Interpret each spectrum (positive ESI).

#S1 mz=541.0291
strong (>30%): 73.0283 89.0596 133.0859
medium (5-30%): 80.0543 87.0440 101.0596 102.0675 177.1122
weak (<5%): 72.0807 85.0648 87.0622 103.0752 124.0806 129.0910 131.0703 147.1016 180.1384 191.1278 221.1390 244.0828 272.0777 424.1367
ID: Low-mass fragments fit 101.0596 C5H9O2+, 89.0596 C4H9O2+, 87.0440 C4H7O2+, 73.0283 C3H5O2+. RT = 461 s

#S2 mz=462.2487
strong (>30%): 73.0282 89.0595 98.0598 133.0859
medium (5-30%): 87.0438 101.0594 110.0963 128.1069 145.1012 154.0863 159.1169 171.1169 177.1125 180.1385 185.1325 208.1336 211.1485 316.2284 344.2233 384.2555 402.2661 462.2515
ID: Ion formula C25H36NO7+; adduct and structure open. A better scan would help confirm this. RT = 452 s.
Peak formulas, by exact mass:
462.2515 precursor
211.1485 C16H19+
208.1336 C12H18NO2+
185.1325 C14H17+
180.1385 C11H18NO+
171.1169 C13H15+
159.1169 C12H15+
154.0863 C8H12NO2+
145.1012 C11H13+
128.1069 C7H14NO+
110.0963 C7H12N+
101.0594 C5H9O2+
98.0598 C5H8NO+
87.0438 C4H7O2+
73.0282 C3H5O2+

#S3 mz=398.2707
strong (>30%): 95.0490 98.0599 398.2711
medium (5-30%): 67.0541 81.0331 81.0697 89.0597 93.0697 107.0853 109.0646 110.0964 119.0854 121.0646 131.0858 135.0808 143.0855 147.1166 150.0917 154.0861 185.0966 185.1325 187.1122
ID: Tentative composition C25H36NO3+. RT = 412 s.
Peak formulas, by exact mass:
398.2711 precursor
187.1122 C13H15O+
185.1325 C14H17+
185.0966 C13H13O+
154.0861 C8H12NO2+
150.0917 C9H12NO+
147.1166 C11H15+
143.0855 C11H11+
135.0808 C9H11O+
131.0858 C10H11+
121.0646 C8H9O+
119.0854 C9H11+
110.0964 C7H12N+
109.0646 C7H9O+
107.0853 C8H11+
98.0599 C5H8NO+
95.0490 C6H7O+
93.0697 C7H9+
81.0697 C6H9+
81.0331 C5H5O+
67.0541 C5H7+

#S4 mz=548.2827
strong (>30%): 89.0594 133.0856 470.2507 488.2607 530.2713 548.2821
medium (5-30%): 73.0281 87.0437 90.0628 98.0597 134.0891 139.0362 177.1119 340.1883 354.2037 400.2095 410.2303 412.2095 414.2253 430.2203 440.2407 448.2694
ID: [M+Na]+ of C27H43NO9; a weak lead is Spliceostatin H, CC(=O)OC(C)C=CC(=O)NC1CC(C)C(CC=C(C)C=CC2OC(C)(O)CC(O)(CO)C2O)OC1C or something close to it. RT = 404 s.
Peak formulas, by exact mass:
548.2821 precursor
530.2713 C27H41NNaO8+ (loss of H2O)
488.2607 C25H39NNaO7+ (loss of C2H4O2)
470.2507 C25H37NNaO6+ (loss of C2H6O3)
448.2694 C25H38NO6+ (loss of C2H5NaO3)
440.2407 C24H35NNaO5+ (loss of C3H8O4)
430.2203 C22H33NNaO6+ (loss of C5H10O3)
414.2253 C22H33NNaO5+ (loss of C5H10O4)
412.2095 C22H31NNaO5+ (loss of C5H12O4)
410.2303 C23H33NNaO4+ (loss of C4H10O5)
400.2095 C21H31NNaO5+ (loss of C6H12O4)
354.2037 C20H29NNaO3+ (loss of C7H14O6)
340.1883 C19H27NNaO3+
177.1119 C8H17O4+
139.0362 C5H8NaO3+
98.0597 C5H8NO+
89.0594 C4H9O2+
87.0437 C4H7O2+
73.0281 C3H5O2+
Candidates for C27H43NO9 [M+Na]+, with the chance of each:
Spliceostatin H, CC(=O)OC(C)C=CC(=O)NC1CC(C)C(CC=C(C)C=CC2OC(C)(O)CC(O)(CO)C2O)OC1C, p=0.11
CC(=O)OC(C)C=CC(=O)NC1CC(C)C(CC=C(C)CCC2OC(C)(O)C(O)C3(CO3)C2O)OC1C, p=0.04
something else, p=0.85

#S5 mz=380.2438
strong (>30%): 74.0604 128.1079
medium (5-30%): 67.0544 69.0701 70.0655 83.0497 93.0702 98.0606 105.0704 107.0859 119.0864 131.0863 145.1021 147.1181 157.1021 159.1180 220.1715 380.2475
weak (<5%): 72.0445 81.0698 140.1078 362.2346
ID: Likely formula C21H33NO5 ([M+H]+, ion C21H34NO5+). RT = 419 s.
Peak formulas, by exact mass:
140.1078 C8H14NO+
131.0863 C10H11+
119.0864 C9H11+
107.0859 C8H11+
105.0704 C8H9+
98.0606 C5H8NO+
93.0702 C7H9+
83.0497 C5H7O+
81.0698 C6H9+
74.0604 C3H8NO+
72.0445 C3H6NO+
70.0655 C4H8N+
69.0701 C5H9+
67.0544 C5H7+

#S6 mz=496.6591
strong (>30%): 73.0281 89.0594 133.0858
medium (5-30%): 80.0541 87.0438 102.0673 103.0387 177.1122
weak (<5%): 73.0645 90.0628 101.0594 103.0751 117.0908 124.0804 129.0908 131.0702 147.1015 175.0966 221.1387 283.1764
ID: Low-mass fragments fit 103.0387 C4H7O3+, 89.0594 C4H9O2+, 87.0438 C4H7O2+, 73.0281 C3H5O2+. RT = 426 s

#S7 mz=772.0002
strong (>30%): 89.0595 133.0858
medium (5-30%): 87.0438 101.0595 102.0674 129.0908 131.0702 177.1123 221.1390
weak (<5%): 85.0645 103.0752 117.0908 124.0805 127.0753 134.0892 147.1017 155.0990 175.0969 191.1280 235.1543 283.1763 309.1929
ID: Low-mass fragments fit 131.0702 C6H11O3+, 129.0908 C7H13O2+, 101.0595 C5H9O2+, 89.0595 C4H9O2+, 87.0438 C4H7O2+. RT = 461 s

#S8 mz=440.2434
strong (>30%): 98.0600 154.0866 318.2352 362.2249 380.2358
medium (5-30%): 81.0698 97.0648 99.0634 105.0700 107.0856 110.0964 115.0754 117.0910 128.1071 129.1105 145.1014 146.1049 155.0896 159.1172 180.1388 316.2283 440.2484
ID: Tentative composition C26H34NO5+. Another ion of the same compound would help confirm this. RT = 431 s.
Peak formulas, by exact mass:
362.2249 C25H30O2+•
180.1388 C11H18NO+
159.1172 C12H15+
154.0866 C8H12NO2+
145.1014 C11H13+
128.1071 C7H14NO+
117.0910 C6H13O2+
115.0754 C6H11O2+
110.0964 C7H12N+
107.0856 C8H11+
105.0700 C8H9+
98.0600 C5H8NO+
97.0648 C6H9O+
81.0698 C6H9+

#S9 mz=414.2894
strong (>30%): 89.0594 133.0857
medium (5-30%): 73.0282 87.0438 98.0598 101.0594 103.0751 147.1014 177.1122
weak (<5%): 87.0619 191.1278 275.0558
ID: Low-mass fragments fit 147.1014 C7H15O3+, 103.0751 C5H11O2+, 101.0594 C5H9O2+, 98.0598 C5H8NO+, 89.0594 C4H9O2+, 87.0438 C4H7O2+, 73.0282 C3H5O2+. RT = 386 s

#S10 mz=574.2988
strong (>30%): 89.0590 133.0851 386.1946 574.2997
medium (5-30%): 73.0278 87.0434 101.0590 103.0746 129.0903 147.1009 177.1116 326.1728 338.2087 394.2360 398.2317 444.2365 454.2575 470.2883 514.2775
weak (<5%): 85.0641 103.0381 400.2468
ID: Likely formula C29H45NO9 ([M+Na]+, ion C29H45NNaO9+). Another ion of the same compound would help confirm this. RT = 444 s.
Peak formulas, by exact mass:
574.2997 precursor
514.2775 C27H41NNaO7+ (loss of C2H4O2)
454.2575 C27H36NO5+ (loss of C2H9NaO4)
398.2317 C24H32NO4+ (loss of C5H13NaO5)
394.2360 C23H33NNaO3+ (loss of C6H12O6)
386.1946 C20H29NNaO5+ (loss of C9H16O4)
338.2087 C20H29NNaO2+
326.1728 C18H25NNaO3+
177.1116 C8H17O4+
147.1009 C7H15O3+
129.0903 C7H13O2+
103.0746 C5H11O2+
103.0381 C4H7O3+
101.0590 C5H9O2+
89.0590 C4H9O2+
87.0434 C4H7O2+
85.0641 C5H9O+
73.0278 C3H5O2+

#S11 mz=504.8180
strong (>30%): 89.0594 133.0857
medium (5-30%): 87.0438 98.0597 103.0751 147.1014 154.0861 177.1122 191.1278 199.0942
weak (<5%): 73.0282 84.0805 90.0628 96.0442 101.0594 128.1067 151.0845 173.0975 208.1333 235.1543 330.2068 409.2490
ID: Low-mass fragments fit 154.0861 C8H12NO2+, 147.1014 C7H15O3+, 103.0751 C5H11O2+, 98.0597 C5H8NO+, 89.0594 C4H9O2+, 87.0438 C4H7O2+. RT = 399 s

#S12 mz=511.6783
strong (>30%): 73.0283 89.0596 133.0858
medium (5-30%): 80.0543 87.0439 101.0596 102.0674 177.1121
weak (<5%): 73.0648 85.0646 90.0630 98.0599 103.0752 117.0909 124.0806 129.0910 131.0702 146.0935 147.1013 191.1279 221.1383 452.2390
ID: Low-mass fragments fit 101.0596 C5H9O2+, 89.0596 C4H9O2+, 87.0439 C4H7O2+, 73.0283 C3H5O2+. RT = 462 s

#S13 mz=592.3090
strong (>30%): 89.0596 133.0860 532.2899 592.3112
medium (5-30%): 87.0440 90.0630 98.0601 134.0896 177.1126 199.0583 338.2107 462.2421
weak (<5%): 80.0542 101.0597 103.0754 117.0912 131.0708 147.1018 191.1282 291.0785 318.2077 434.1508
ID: Low-mass fragments fit 98.0601 C5H8NO+, 89.0596 C4H9O2+, 87.0440 C4H7O2+. RT = 431 s

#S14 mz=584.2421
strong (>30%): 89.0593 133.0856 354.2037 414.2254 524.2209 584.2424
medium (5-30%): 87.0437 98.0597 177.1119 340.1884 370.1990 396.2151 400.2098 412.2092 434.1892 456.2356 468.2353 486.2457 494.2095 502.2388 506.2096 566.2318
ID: Losses from the precursor: H2O to 566.2318, C2H4O2 to 524.2209. Low-mass fragments fit 98.0597 C5H8NO+, 89.0593 C4H9O2+, 87.0437 C4H7O2+. RT = 459 s

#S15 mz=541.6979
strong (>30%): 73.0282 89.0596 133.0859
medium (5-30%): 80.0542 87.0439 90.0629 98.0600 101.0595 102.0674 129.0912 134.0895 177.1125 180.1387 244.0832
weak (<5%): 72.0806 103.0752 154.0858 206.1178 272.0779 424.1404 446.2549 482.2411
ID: Low-mass fragments fit 129.0912 C7H13O2+, 101.0595 C5H9O2+, 98.0600 C5H8NO+, 89.0596 C4H9O2+, 87.0439 C4H7O2+, 73.0282 C3H5O2+. RT = 461 s

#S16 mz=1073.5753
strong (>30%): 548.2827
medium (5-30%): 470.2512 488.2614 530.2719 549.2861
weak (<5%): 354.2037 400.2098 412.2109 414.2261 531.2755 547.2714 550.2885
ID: Ion formula C54H86N2NaO18+; adduct and structure open. Another ion of the same compound would help confirm this. Some main peaks are unassigned, so the spectrum may be mixed. RT = 408 s

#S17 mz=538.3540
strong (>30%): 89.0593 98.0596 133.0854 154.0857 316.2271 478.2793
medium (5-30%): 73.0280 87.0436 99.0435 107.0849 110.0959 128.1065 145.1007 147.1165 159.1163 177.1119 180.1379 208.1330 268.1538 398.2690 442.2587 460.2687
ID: Low-mass fragments fit 159.1163 C12H15+, 154.0857 C8H12NO2+, 147.1165 C11H15+, 145.1007 C11H13+, 128.1065 C7H14NO+, 110.0959 C7H12N+, 107.0849 C8H11+, 99.0435 C5H7O2+, 98.0596 C5H8NO+, 89.0593 C4H9O2+, 87.0436 C4H7O2+, 73.0280 C3H5O2+. RT = 403 s

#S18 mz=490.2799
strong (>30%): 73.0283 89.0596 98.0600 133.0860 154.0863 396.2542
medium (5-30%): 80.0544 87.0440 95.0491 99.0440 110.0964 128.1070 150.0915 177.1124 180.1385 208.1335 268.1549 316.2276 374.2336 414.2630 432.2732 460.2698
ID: Tentative composition C27H40NO7+. RT = 443 s.
Peak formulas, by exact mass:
460.2698 C26H38NO6+ (loss of CH2O)
432.2732 C25H38NO5+ (loss of C2H2O2)
414.2630 C25H36NO4+ (loss of C2H4O3)
396.2542 C25H34NO3+ (loss of C2H6O4)
316.2276 C20H30NO2+ (loss of C7H10O5)
268.1549 C14H22NO4+
208.1335 C12H18NO2+
180.1385 C11H18NO+
154.0863 C8H12NO2+
150.0915 C9H12NO+
128.1070 C7H14NO+
110.0964 C7H12N+
99.0440 C5H7O2+
98.0600 C5H8NO+
95.0491 C6H7O+
87.0440 C4H7O2+
73.0283 C3H5O2+
Candidates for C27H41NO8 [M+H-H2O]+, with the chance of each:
CC(=O)OC(C)C=CC(=O)NC1CC(C)C(CC=C(C)C=CC2OC(C)(O)CC3(CO3)C2O)OC1C, p=0.15
something else, p=0.85

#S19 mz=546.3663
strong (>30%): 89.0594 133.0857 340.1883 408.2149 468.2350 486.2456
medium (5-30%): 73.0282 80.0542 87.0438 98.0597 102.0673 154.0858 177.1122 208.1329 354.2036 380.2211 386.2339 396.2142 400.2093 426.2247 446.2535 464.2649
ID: Low-mass fragments fit 154.0858 C8H12NO2+, 98.0597 C5H8NO+, 89.0594 C4H9O2+, 87.0438 C4H7O2+, 73.0282 C3H5O2+. RT = 416 s

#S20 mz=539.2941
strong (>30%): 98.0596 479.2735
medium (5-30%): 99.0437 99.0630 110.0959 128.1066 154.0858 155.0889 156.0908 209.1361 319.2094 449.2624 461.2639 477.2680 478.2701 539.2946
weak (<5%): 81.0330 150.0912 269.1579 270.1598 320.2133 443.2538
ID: Low-mass fragments fit 154.0858 C8H12NO2+, 128.1066 C7H14NO+, 110.0959 C7H12N+, 99.0437 C5H7O2+, 98.0596 C5H8NO+. RT = 429 s

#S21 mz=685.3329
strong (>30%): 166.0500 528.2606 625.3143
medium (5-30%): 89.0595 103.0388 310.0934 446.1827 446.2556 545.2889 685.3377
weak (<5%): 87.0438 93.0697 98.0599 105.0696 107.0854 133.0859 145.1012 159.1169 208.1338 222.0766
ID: Low-mass fragments fit 103.0388 C4H7O3+, 89.0595 C4H9O2+. RT = 394 s

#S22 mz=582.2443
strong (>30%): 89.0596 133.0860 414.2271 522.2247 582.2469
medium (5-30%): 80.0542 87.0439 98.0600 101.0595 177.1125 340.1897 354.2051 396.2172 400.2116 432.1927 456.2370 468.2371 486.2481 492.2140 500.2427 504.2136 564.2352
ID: Low-mass fragments fit 101.0595 C5H9O2+, 98.0600 C5H8NO+, 89.0596 C4H9O2+, 87.0439 C4H7O2+. Tentative formulas, best first: C30H36N3O9+, score 0.11. RT = 459 s

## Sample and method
Organism or sample type: Burkholderia
Mass spectrometer: Orbitrap ID-X
Study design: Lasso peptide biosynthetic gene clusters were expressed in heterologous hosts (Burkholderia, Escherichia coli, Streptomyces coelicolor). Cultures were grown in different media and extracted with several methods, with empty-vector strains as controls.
Run details: extract: XAD resin; medium: M9; method: Orbitrap ID-X LC-MS/MS
Dataset: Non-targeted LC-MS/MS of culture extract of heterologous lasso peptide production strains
